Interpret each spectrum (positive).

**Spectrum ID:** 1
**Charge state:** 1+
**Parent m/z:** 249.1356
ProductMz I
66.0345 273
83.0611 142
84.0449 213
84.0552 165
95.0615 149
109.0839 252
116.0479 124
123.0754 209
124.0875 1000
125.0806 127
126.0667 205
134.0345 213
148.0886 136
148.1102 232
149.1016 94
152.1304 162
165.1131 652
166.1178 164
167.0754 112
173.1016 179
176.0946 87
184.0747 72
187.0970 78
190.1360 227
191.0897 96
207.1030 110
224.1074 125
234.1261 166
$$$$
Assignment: By mass alone: 165.1131 C8H13N4+, 84.0552 C3H6N3+, 84.0449 C4H6NO+. No confident formula. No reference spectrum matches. RT 41 s.

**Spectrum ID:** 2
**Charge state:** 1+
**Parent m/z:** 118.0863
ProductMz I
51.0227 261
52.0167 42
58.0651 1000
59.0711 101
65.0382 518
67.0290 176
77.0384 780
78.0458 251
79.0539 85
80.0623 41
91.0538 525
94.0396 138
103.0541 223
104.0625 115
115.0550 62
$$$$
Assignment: Ion formula C5H12NO2+; adduct and structure open. Much of the strong signal is not assigned to this ion. RT 43 s.

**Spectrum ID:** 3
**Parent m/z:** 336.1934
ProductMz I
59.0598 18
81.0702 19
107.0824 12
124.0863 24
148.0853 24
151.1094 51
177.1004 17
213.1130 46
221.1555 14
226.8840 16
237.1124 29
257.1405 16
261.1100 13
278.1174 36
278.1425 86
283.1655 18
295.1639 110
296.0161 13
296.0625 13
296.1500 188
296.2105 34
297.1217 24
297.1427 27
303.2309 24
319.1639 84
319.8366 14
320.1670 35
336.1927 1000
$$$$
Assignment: By mass alone: 124.0863 C6H10N3+, 81.0702 C6H9+, 59.0598 C2H7N2+. No confident formula. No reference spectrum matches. RT 62 s.

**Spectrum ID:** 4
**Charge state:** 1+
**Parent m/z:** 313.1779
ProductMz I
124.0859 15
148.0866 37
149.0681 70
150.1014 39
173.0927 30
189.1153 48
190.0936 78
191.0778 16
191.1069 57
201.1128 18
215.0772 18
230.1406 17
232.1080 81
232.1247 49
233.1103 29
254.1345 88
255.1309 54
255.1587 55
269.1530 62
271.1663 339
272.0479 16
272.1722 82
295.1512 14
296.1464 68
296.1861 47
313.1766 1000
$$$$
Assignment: Mass differences fit C2H2O to 271.1663. By mass alone: 148.0866 C8H10N3+. No confident formula. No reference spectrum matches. RT 63 s.

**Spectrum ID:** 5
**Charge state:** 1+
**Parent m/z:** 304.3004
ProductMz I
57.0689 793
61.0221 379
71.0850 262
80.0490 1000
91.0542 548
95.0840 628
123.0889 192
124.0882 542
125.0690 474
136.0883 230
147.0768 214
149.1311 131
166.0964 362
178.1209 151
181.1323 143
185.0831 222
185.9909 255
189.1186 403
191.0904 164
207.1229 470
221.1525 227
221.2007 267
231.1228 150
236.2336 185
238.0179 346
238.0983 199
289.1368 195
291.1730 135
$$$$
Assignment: Tentative composition C21H38N+. Much of the strong signal is not assigned to this ion. RT 64 s.

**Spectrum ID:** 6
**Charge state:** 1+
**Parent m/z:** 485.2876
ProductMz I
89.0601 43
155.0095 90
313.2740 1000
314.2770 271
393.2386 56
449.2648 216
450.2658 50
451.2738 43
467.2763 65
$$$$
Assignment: Likely the lipid LPG 16:0 (C22H45O9P, [M+H]+). RT 73 s.
Annotated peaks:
- 89.0601 = C4H9O2+
- 155.0095 = C3H8O5P+
- 313.2740 = C19H37O3+
- 393.2386 = C19H38O6P+ loss of C3H8O3
- 449.2648 = C22H42O7P+ loss of 2 H2O
- 467.2763 = C22H44O8P+ loss of H2O

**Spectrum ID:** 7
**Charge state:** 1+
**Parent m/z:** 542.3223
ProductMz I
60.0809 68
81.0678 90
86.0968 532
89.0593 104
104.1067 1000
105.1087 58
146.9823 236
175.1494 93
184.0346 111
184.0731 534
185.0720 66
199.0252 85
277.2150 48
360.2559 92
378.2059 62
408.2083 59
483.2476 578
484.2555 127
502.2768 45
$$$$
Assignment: A weak lead: LPC 18:2, C26H50NO7P, [M+Na]+. RT 74 s.
Annotated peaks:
- 60.0809 = C3H10N+
- 86.0968 = C5H12N+
- 104.1067 = C5H14NO+
- 146.9823 = C2H5NaO4P+
- 277.2150 = C18H29O2+
- 483.2476 = C23H41NaO7P+ loss of C3H9N

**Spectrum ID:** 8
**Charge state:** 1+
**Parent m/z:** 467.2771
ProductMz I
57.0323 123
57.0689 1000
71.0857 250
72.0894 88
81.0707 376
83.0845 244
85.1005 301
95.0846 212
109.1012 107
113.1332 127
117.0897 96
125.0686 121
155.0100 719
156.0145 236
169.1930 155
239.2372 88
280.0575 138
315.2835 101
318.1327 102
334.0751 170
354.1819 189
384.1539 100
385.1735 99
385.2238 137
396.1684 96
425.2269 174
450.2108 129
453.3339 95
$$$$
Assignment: Tentative composition C22H44O8P+. RT 75 s.
Annotated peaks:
- 57.0689 = C4H9+
- 71.0857 = C5H11+
- 81.0707 = C6H9+
- 83.0845 = C6H11+
- 85.1005 = C6H13+
- 95.0846 = C7H11+
- 109.1012 = C8H13+
- 113.1332 = C8H17+
- 155.0100 = C3H8O5P+
- 239.2372 = C16H31O+

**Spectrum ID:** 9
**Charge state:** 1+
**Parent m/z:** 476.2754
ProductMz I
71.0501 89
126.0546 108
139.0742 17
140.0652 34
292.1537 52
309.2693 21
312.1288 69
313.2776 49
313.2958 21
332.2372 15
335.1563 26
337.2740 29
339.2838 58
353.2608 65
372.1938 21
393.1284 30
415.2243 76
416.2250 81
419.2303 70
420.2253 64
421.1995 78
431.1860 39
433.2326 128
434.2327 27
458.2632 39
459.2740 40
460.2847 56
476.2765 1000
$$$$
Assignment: Ion formula C21H44NNaO7P+; adduct and structure open. This scan alone may not settle the call. RT 92 s.

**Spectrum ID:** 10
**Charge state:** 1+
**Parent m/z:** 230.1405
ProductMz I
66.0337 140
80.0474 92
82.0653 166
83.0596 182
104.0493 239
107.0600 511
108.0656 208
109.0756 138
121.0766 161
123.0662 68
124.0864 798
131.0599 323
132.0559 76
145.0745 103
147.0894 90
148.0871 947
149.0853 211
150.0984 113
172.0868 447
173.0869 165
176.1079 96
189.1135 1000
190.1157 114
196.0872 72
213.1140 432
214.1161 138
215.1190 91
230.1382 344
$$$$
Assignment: Tentative composition C12H16N5+. RT 100 s.
Annotated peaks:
- 66.0337 = C4H4N+
- 82.0653 = C5H8N+
- 83.0596 = C4H7N2+
- 104.0493 = C7H6N+
- 107.0600 = C6H7N2+
- 109.0756 = C6H9N2+
- 121.0766 = C7H9N2+
- 123.0662 = C5H7N4+
- 124.0864 = C6H10N3+
- 131.0599 = C8H7N2+ loss of C4H9N3
- 132.0559 = C7H6N3+ loss of C5H10N2
- 148.0871 = C8H10N3+ loss of C4H6N2
- 172.0868 = C10H10N3+ loss of C2H6N2
- 189.1135 = C10H13N4+ loss of C2H3N
- 213.1140 = C12H13N4+ loss of NH3
- 230.1382 = precursor

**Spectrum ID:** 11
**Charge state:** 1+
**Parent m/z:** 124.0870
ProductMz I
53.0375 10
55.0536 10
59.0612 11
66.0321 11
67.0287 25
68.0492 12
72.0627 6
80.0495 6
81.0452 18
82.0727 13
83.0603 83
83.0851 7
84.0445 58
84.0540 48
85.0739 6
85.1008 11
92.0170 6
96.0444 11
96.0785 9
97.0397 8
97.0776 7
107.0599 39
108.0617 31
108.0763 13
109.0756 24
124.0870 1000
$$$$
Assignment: Ion formula C6H10N3+; adduct and structure open. This scan alone may not settle the call. RT 103 s.

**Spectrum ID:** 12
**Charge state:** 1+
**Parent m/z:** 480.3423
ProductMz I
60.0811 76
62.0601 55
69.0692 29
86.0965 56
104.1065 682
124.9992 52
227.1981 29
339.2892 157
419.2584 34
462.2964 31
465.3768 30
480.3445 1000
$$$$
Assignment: By mass alone: 104.1065 C5H14NO+, 86.0965 C5H12N+, 62.0601 C2H8NO+, 60.0811 C3H10N+. No confident formula. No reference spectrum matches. RT 105 s.

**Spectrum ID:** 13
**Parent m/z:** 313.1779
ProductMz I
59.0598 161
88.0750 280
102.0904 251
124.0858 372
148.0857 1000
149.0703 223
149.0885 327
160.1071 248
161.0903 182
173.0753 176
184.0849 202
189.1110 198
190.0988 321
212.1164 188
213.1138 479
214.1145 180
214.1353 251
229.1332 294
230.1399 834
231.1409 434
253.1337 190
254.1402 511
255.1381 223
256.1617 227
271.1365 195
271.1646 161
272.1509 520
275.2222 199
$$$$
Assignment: By mass alone: 59.0598 C2H7N2+. No confident formula. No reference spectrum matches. RT 126 s.

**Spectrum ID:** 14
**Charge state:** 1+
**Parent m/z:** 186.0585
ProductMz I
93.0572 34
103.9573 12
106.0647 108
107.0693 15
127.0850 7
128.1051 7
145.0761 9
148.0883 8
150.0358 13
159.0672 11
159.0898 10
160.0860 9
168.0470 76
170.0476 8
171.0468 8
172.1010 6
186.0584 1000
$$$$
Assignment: Likely formula C8H11NO2S ([M+H]+, ion C8H12NO2S+). Likely class: Pyridines and derivatives. This scan alone may not settle the call. RT 131 s.
Annotated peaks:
- 93.0572 = C6H7N+•
- 106.0647 = C7H8N+ loss of CH4O2S
- 168.0470 = C8H10NOS+ loss of H2O
- 186.0584 = precursor

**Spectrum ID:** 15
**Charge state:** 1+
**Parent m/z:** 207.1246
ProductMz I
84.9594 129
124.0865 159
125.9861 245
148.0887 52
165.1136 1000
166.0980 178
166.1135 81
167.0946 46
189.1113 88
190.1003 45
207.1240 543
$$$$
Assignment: Likely formula C10H14N4O ([M+H]+, ion C10H15N4O+). RT 149 s.
Annotated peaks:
- 124.0865 = C6H10N3+ loss of C4H5NO
- 165.1136 = C8H13N4+ loss of C2H2O
- 166.0980 = C8H12N3O+ loss of C2H3N
- 207.1240 = precursor

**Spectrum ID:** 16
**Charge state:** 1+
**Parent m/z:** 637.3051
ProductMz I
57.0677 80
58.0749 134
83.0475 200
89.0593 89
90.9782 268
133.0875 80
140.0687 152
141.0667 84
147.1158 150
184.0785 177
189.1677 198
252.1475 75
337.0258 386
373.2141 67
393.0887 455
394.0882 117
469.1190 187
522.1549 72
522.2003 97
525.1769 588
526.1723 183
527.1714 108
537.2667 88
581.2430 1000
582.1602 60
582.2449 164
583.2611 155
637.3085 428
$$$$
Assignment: Mass differences fit C4H8 to 581.2430. By mass alone: 89.0593 C4H9O2+. No confident formula. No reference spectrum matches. RT 154 s.

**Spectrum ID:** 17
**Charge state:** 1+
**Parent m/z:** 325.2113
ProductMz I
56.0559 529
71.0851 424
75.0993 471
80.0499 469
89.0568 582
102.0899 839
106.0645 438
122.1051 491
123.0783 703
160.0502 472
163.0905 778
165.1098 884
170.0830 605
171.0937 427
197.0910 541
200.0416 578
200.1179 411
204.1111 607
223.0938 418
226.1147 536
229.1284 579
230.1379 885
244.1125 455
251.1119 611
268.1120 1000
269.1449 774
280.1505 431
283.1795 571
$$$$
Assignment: By mass alone: 106.0645 C7H8N+, 80.0499 C5H6N+, 71.0851 C5H11+. No confident formula. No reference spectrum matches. RT 170 s.

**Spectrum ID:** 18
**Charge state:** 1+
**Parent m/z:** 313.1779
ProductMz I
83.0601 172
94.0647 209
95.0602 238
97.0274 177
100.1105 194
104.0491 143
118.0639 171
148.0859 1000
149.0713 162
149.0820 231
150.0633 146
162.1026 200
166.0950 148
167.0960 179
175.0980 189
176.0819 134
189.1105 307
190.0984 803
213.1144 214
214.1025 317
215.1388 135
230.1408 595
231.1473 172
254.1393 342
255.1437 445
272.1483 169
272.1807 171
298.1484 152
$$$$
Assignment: Tentative composition C16H21N6O+. This ion alone may not settle the call. RT 175 s.
Annotated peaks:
- 83.0601 = C4H7N2+
- 94.0647 = C6H8N+
- 95.0602 = C5H7N2+
- 97.0274 = C3H3N3O+•
- 104.0491 = C7H6N+
- 148.0859 = C8H10N3+
- 149.0713 = C8H9N2O+
- 149.0820 = C7H9N4+
- 162.1026 = C9H12N3+
- 175.0980 = C9H11N4+
- 176.0819 = C9H10N3O+
- 231.1473 = C12H17N5+•
- 254.1393 = C14H16N5+ loss of C2H5NO

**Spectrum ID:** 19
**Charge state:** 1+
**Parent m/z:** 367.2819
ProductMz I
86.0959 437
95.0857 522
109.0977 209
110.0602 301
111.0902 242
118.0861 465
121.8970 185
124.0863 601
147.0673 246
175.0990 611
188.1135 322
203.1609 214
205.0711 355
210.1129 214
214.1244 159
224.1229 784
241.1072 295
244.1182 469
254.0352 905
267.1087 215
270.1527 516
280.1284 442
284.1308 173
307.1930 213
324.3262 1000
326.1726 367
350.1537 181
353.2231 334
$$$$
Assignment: By mass alone: 124.0863 C6H10N3+, 118.0861 C5H12NO2+, 110.0602 C6H8NO+, 95.0857 C7H11+, 86.0959 C5H12N+. No confident formula. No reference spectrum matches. RT 183 s.

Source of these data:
Species: Mus musculus
This injection: method: lipidomics CSH positive MS/MS; material: gastric corpus isolated glands
Data set: Metabolomics Workbench ST000354 - GNPS - Metabolite comparison of mouse gastric tissue and glands
